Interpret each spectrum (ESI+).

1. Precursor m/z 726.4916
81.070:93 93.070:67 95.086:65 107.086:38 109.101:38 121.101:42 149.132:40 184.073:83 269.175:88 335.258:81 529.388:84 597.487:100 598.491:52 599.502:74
Low-mass fragments fit 149.132 C11H17+, 121.101 C9H13+, 109.101 C8H13+, 107.086 C8H11+, 95.086 C7H11+, 93.070 C7H9+, 81.070 C6H9+. Candidate ion formulas, none certain: C41H69NNaO8+ (score 0.13, explains 92%). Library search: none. Retention time: 5.6 min.

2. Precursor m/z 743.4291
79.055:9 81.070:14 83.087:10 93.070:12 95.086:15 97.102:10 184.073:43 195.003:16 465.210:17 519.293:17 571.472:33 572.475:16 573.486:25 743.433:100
Low-mass fragments fit 97.102 C7H13+, 95.086 C7H11+, 93.070 C7H9+, 81.070 C6H9+, 79.055 C6H7+. No formula scored well. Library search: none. Retention time: 5.7 min.

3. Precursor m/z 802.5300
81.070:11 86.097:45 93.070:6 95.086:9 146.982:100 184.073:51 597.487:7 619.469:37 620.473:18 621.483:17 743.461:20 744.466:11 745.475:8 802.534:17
Precursor loses C3H9N to 743.461. Low-mass fragments fit 95.086 C7H11+, 93.070 C7H9+, 86.097 C5H12N+, 81.070 C6H9+. No formula scored well. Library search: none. Retention time: 5.6 min.

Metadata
Organism: Zea mays
Mass spectrometer: Q-Exactive
Method: Q-Exactive LC-MS/MS
Health: healthy
Title: 3D-Maize I
MassIVE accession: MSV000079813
